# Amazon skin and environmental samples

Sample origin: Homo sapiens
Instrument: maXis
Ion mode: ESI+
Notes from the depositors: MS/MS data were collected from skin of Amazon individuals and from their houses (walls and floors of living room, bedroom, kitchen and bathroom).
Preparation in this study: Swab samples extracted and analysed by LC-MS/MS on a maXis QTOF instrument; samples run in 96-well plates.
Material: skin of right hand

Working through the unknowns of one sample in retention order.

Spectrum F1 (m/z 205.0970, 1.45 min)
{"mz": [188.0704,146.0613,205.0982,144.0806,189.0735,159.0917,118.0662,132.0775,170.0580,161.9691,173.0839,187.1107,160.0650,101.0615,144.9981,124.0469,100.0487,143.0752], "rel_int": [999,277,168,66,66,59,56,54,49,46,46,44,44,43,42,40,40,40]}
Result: Likely formula C11H12N2O2 ([M+H]+, ion C11H13N2O2+). This scan alone may not settle the call.
Annotated peaks: 144.0806: C10H10N+ loss of CH3NO2 | 159.0917: C10H11N2+ loss of CH2O2 | 188.0704: C11H10NO2+ loss of NH3 | 205.0982: C11H13N2O2+ precursor
Structure candidates for C11H12N2O2 [M+H]+, most likely first: 21% Tryptophan, NC(Cc1c[nH]c2ccccc12)C(=O)O | 3% 2-(1H-indol-3-ylmethylamino)acetic acid, O=C(O)CNCc1c[nH]c2ccccc12 | 76% not listed

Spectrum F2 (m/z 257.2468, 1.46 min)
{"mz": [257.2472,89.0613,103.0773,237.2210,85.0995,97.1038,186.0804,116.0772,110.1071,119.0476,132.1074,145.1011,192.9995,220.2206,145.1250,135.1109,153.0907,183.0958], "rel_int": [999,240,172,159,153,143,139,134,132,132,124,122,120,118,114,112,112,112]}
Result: Ion formula probably C16H33O2+. Some main peaks are unassigned, so the spectrum may be mixed.

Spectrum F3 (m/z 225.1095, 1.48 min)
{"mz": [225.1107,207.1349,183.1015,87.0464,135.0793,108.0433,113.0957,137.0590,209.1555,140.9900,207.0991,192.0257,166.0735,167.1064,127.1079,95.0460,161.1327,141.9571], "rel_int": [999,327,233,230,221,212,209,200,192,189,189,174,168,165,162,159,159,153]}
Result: Losses from the precursor: H2O to 207.0991.

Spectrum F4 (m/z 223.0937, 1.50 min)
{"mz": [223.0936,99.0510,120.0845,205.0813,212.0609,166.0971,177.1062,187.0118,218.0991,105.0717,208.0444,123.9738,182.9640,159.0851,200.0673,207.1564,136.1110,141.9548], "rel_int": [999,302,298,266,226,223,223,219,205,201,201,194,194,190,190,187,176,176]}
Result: Ion formula probably C10H16NaO4+. This scan alone may not settle the call. Some main peaks are unassigned, so the spectrum may be mixed.

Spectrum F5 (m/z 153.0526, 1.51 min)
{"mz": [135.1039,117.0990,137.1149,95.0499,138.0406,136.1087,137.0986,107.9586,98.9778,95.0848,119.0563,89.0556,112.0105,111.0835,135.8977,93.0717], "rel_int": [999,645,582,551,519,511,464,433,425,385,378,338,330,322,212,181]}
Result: Ion formula probably C6H10NaO3+. This scan alone may not settle the call. Some main peaks are unassigned, so the spectrum may be mixed.

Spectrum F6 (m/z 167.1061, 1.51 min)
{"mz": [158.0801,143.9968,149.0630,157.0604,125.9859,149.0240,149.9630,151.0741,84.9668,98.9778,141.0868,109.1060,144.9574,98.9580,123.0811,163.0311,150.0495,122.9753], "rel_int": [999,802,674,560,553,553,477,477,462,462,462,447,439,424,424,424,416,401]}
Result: Ion formula probably C10H15O2+. This scan alone may not settle the call. Some main peaks are unassigned, so the spectrum may be mixed.

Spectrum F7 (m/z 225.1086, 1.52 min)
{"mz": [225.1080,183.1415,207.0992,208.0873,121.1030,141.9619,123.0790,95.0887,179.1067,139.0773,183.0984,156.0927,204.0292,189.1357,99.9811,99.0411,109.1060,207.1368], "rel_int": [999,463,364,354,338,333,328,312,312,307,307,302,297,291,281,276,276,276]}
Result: Losses from the precursor: C2H2O to 183.0984.

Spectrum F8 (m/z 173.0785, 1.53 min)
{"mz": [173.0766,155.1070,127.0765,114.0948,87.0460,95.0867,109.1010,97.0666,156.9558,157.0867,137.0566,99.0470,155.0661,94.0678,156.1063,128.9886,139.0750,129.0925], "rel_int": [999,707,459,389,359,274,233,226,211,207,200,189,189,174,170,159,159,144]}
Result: Losses from the precursor: 2 H2O to 137.0566.

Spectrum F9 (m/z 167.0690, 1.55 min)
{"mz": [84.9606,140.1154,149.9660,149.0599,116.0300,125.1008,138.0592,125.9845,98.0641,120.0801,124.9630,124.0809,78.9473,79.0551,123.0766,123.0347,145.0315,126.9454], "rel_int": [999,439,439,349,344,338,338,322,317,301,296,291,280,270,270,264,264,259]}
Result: No annotation.

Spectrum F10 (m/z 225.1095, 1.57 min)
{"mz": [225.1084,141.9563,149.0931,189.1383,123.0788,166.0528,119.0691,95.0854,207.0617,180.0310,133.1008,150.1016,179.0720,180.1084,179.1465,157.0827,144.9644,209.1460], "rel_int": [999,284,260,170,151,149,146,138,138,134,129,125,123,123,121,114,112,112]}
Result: Ion formula probably C10H18NaO4+. This scan alone may not settle the call.

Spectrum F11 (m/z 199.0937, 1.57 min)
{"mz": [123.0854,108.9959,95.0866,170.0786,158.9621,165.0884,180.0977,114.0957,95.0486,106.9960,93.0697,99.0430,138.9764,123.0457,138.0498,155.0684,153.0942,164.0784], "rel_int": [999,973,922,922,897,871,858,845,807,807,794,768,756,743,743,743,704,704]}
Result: No confident match or formula.

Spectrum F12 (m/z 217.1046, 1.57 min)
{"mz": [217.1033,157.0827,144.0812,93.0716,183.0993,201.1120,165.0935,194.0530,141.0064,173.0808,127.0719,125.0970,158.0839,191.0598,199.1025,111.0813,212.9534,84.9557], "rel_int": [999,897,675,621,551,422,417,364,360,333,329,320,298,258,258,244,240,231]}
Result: Losses from the precursor: C2H4O2 to 157.0827.

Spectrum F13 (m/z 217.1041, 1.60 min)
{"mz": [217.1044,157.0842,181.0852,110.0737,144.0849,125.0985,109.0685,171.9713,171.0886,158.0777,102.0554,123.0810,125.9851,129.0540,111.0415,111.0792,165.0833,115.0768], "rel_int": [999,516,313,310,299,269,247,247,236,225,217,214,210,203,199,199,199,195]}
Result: No annotation.

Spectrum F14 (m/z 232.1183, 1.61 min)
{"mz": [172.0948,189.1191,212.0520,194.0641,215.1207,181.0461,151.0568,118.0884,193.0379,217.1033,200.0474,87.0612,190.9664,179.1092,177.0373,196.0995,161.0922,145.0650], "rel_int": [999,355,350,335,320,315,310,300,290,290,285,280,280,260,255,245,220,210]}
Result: Ion formula probably C10H18NO5+. This scan alone may not settle the call. Some main peaks are unassigned, so the spectrum may be mixed.

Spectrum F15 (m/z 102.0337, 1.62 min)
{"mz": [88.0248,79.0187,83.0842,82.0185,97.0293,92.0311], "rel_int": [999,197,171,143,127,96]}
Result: Unknown.

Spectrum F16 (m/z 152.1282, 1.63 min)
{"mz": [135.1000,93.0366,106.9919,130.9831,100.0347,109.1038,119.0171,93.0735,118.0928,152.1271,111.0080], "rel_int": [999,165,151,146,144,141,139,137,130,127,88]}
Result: Ion formula probably C6H18NO3+.

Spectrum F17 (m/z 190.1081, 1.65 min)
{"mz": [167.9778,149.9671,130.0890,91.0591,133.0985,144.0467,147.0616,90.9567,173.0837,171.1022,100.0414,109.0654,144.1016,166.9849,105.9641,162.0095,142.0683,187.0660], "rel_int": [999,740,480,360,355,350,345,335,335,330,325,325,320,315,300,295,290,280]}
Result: Ion formula probably C8H16NO4+. Some main peaks are unassigned, so the spectrum may be mixed.

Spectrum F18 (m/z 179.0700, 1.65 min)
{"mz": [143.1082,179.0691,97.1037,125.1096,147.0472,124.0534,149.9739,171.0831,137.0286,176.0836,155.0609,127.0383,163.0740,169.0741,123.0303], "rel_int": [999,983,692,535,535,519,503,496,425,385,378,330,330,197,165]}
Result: Ion formula probably C10H11O3+. This scan alone may not settle the call. Some main peaks are unassigned, so the spectrum may be mixed.

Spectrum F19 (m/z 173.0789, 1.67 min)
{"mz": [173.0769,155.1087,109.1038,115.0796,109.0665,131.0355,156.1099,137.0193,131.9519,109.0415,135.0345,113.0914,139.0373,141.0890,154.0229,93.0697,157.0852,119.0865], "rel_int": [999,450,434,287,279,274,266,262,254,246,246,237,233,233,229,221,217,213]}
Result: By mass alone: 93.0697 C7H9+.

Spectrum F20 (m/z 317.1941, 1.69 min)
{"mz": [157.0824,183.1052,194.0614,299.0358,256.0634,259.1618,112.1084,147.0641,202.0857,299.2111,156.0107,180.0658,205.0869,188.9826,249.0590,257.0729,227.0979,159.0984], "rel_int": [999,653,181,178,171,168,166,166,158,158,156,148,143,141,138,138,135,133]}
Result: Unassigned.

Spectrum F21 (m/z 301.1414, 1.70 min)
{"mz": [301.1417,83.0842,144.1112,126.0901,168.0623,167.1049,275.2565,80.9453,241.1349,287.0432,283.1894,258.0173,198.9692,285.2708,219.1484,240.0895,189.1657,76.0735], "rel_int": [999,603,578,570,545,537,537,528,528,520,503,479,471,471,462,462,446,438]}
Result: Ion formula probably C16H22NaO4+. This scan alone may not settle the call. Some main peaks are unassigned, so the spectrum may be mixed.

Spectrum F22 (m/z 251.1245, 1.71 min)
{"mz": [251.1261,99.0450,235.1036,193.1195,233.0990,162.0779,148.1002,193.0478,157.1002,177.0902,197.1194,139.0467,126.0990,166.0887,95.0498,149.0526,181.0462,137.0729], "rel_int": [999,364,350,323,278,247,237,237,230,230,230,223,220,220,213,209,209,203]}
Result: Ion formula probably C12H20NaO4+. This scan alone may not settle the call. Some main peaks are unassigned, so the spectrum may be mixed.

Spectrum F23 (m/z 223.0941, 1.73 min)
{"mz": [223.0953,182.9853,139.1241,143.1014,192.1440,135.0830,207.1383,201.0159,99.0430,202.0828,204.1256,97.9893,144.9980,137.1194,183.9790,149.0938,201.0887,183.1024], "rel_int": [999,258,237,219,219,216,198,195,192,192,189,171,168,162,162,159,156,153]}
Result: Ion formula probably C10H16NaO4+. This scan alone may not settle the call. Some main peaks are unassigned, so the spectrum may be mixed.

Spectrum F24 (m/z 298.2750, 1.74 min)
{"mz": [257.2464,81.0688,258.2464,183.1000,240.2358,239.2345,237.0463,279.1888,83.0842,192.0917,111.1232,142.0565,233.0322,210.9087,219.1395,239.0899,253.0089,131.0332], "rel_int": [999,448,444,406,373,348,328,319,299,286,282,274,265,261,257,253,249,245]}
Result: The ion is C18H36NO2+. Some main peaks are unassigned, so the spectrum may be mixed.

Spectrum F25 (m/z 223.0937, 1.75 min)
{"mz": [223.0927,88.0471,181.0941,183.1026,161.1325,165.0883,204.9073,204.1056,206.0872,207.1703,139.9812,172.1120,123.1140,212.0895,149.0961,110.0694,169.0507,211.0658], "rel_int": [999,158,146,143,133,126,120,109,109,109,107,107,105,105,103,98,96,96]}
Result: Ion formula probably C10H16NaO4+. This scan alone may not settle the call.
